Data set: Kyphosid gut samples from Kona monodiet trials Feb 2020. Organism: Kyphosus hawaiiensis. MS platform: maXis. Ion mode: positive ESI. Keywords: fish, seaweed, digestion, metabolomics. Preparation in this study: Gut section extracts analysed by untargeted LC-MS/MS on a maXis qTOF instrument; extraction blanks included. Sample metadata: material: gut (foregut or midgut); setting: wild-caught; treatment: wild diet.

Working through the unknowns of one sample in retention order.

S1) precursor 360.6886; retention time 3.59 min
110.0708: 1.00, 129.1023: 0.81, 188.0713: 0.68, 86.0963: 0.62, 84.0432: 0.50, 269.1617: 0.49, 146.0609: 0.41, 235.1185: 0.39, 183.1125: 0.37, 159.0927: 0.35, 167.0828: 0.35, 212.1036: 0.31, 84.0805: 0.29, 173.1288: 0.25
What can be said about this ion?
Low-mass fragments fit 129.1023 C6H13N2O+, 110.0708 C5H8N3+, 86.0963 C5H12N+, 84.0805 C5H10N+. Often a marker: 110.0708 (histidine immonium), 86.0963 (leucine or isoleucine immonium), 84.0805 (lysine or pipecolate immonium); isomers are possible. Formula: undetermined. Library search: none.

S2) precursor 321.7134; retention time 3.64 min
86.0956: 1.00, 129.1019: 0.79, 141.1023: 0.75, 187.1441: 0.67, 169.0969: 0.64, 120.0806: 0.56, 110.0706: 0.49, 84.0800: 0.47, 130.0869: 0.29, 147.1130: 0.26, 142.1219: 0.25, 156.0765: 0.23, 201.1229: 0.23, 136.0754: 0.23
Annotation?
Low-mass fragments fit 120.0806 C8H10N+, 110.0706 C5H8N3+, 86.0956 C5H12N+, 84.0800 C5H10N+. Often a marker: 120.0806 (phenylalanine immonium), 110.0706 (histidine immonium), 86.0956 (leucine or isoleucine immonium); isomers are possible. Formula: undetermined. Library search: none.

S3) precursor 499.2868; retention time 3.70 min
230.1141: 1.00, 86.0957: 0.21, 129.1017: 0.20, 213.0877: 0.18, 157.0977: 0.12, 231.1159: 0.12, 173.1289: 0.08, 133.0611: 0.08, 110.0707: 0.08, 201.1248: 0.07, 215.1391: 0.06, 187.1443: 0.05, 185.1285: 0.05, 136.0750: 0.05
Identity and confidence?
Low-mass fragments fit 110.0707 C5H8N3+, 86.0957 C5H12N+. Often a marker: 86.0957 (leucine or isoleucine immonium); isomers are possible. Formula: undetermined. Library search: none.
